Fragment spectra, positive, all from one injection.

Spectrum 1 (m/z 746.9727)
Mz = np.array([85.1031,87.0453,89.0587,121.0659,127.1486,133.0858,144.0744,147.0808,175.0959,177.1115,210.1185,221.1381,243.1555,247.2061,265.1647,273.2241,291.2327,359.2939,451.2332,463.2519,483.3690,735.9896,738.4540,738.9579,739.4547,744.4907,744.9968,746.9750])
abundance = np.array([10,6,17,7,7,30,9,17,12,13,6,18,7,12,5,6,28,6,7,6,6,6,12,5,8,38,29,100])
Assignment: Small ions: 133.0858 C6H13O3+, 127.1486 C9H19+. Often a marker: 133.0858 (polyethylene glycol unit); isomers are possible. Observed at 6.1 min.

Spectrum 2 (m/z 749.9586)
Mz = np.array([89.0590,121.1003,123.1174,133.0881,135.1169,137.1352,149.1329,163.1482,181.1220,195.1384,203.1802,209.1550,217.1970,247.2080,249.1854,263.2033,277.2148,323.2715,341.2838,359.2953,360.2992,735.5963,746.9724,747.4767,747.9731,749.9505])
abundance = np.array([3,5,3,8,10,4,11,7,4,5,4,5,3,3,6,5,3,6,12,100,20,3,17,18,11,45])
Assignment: Small ions: 163.1482 C12H19+, 149.1329 C11H17+, 135.1169 C10H15+. Observed at 6.1 min.

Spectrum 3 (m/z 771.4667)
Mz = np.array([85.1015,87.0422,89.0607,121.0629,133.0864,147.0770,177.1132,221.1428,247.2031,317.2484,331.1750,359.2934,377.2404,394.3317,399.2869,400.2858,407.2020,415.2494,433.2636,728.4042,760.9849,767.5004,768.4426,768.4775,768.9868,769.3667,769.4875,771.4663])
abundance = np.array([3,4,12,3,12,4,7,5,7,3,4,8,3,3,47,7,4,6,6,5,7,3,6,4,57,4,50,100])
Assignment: Small ions: 147.0770 C5H11N2O3+, 133.0864 C6H13O3+, 85.1015 C6H13+. Often a marker: 133.0864 (polyethylene glycol unit); isomers are possible. Observed at 6.1 min.

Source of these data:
Sample origin: Homo sapiens
Mass spectrometer: maXis
Study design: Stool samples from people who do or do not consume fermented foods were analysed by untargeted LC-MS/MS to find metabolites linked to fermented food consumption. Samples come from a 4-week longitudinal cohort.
This injection: material: feces
Dataset: Danone fermentation study
Keywords: fecal, fermentation, fermented foods
MassIVE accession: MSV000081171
